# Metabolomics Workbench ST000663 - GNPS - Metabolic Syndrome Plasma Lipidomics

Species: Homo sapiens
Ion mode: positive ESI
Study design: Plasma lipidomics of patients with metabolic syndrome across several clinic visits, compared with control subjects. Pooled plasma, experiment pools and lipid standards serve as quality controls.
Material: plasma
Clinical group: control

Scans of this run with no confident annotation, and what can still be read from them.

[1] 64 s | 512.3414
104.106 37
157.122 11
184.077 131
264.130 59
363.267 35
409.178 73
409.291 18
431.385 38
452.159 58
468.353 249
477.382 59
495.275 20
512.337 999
Precursor loses CO2 to 468.353. By mass alone: 104.106 C5H14NO+.

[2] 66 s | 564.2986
104.107 94 C5H14NO+
119.087 27
146.981 43 C2H5NaO4P+
267.132 43
413.203 33
502.168 21
504.307 57
505.232 603 C25H39NaO7P+ (C3H9N lost)
508.153 28
546.301 29
547.257 29
547.272 107
547.336 22
564.304 999 precursor
A weak lead: LPC 20:5, C28H48NO7P, [M+Na]+. Another ion of the same compound would help confirm this. (p = 0.68)

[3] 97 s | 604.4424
89.061 16
121.066 12 C8H9O+
133.086 38
165.093 14
177.111 21
184.075 13 C12H10NO+
261.220 37 C18H29O+
305.245 65
349.274 19
447.256 58 C22H39O9+
499.352 13
546.355 133
587.412 283 C32H59O9+ (NH3 lost)
604.438 999 precursor
Ion formula probably C32H62NO9+. (p = 0.59).
Possible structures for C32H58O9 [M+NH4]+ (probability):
  CCCCCCCCCCc1ccc(OCCOCCOCCOCCOCCOCCOCCOCCO)cc1 (in silico): 0.17
  other: 0.83
